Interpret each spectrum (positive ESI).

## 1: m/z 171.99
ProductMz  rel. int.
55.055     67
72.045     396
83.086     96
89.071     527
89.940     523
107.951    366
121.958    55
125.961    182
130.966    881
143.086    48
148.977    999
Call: Likely inorganic or metal-containing ion. Retention 164 s.

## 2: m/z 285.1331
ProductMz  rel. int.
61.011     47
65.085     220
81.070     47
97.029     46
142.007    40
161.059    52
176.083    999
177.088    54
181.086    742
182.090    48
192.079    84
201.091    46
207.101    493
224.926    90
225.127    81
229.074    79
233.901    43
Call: No confident formula. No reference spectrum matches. Retention 160 s.

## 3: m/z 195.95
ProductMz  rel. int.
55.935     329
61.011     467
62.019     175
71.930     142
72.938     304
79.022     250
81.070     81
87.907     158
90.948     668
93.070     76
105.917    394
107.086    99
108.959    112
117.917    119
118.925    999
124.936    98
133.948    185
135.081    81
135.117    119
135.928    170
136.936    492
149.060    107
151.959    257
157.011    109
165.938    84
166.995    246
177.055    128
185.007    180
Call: Likely inorganic or metal-containing ion. Retention 162 s.

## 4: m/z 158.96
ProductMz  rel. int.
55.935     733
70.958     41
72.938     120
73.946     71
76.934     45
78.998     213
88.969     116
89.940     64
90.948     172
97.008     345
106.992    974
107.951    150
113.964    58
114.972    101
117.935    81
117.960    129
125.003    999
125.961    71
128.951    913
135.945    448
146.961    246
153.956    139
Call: Likely inorganic or metal-containing ion. Retention 162 s.

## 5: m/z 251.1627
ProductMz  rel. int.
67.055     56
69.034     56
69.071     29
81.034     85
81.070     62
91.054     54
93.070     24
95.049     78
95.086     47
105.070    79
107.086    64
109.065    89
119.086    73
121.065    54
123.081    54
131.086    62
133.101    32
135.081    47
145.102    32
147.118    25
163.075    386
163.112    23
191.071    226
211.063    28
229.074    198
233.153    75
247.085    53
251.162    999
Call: Small ions: 133.101 C10H13+, 131.086 C10H11+, 119.086 C9H11+, 107.086 C8H11+, 105.070 C8H9+, 95.086 C7H11+, 93.070 C7H9+, 91.054 C7H7+, 81.070 C6H9+, 81.034 C5H5O+, 69.071 C5H9+, 69.034 C4H5O+, 67.055 C5H7+. No confident formula. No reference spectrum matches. Retention 162 s.

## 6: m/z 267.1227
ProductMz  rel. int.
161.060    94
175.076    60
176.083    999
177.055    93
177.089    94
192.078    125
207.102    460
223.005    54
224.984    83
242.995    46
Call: No confident formula. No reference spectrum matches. Retention 157 s.

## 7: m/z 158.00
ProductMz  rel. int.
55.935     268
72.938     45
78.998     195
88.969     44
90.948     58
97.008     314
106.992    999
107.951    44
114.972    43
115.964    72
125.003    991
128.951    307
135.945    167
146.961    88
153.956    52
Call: Likely inorganic or metal-containing ion. Retention 162 s.

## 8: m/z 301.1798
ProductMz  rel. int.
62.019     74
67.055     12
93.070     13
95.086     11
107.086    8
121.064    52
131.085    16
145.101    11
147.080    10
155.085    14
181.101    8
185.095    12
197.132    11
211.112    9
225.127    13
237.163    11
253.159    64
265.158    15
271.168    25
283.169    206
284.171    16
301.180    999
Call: Small ions: 155.085 C12H11+, 145.101 C11H13+, 131.085 C10H11+, 95.086 C7H11+, 93.070 C7H9+, 67.055 C5H7+. No confident formula. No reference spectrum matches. Retention 164 s.

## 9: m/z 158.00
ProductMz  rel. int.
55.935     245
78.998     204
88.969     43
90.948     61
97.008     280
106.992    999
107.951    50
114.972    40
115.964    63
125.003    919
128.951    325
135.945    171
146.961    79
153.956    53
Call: Likely inorganic or metal-containing ion. Retention 159 s.

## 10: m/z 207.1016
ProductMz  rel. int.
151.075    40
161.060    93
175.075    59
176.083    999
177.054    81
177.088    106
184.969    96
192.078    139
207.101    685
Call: No confident formula. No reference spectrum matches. Retention 160 s.

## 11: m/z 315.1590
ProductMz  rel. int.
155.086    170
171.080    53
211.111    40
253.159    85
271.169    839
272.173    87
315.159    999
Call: Small ions: 155.086 C12H11+. No confident formula. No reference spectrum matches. Retention 159 s.

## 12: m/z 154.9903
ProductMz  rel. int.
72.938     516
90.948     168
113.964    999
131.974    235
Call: Likely inorganic or metal-containing ion. Retention 164 s.

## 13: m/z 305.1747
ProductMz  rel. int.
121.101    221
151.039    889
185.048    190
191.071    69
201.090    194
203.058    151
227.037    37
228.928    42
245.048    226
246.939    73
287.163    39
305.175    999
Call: No confident formula. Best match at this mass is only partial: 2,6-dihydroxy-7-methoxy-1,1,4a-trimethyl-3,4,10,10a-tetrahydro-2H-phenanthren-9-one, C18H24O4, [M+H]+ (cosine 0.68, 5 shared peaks). Retention 164 s.

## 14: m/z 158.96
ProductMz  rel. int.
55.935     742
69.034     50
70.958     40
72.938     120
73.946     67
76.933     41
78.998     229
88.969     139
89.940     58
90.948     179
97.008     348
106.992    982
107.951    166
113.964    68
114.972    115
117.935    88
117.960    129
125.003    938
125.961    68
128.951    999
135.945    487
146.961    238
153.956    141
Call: Likely inorganic or metal-containing ion. Retention 159 s.

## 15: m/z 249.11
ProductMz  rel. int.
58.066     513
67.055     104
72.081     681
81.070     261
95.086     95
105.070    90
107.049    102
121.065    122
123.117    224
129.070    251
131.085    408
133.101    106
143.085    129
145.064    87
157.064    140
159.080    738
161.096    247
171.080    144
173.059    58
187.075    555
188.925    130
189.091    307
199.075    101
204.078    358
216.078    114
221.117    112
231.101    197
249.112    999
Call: Small ions: 143.085 C11H11+, 133.101 C10H13+, 123.117 C9H15+, 105.070 C8H9+, 95.086 C7H11+, 81.070 C6H9+, 72.081 C4H10N+, 67.055 C5H7+, 58.066 C3H8N+. No confident formula. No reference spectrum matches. Retention 164 s.

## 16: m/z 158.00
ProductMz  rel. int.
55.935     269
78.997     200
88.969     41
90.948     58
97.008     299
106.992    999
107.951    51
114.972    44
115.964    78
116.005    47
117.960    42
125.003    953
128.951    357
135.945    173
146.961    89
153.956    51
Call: Likely inorganic or metal-containing ion. Retention 155 s.

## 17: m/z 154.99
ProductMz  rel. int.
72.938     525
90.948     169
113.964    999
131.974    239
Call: Likely inorganic or metal-containing ion. Retention 161 s.

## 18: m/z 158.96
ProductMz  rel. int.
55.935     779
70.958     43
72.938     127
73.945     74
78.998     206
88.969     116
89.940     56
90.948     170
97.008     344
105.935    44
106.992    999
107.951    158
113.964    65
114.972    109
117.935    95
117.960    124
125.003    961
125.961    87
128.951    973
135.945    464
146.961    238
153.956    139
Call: Likely inorganic or metal-containing ion. Retention 155 s.

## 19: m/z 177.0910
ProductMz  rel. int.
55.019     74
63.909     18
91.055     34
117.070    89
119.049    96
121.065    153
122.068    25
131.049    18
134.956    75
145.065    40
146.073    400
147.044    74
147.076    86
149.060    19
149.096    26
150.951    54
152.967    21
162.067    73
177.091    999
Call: Small ions: 117.070 C9H9+, 91.055 C7H7+, 55.019 C3H3O+. No confident formula. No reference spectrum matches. Retention 152 s.

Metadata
Organism: Euphorbiaceae
MS platform: Q-Exactive Plus
Preparation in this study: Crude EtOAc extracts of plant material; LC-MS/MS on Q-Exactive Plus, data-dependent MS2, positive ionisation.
Material: plant crude extract
Extract: ethyl acetate
Method: Q-Exactive Plus, ddMS2, positive mode
Setting: New Caledonia
Project: New Caledonian Euphorbiaceae part2
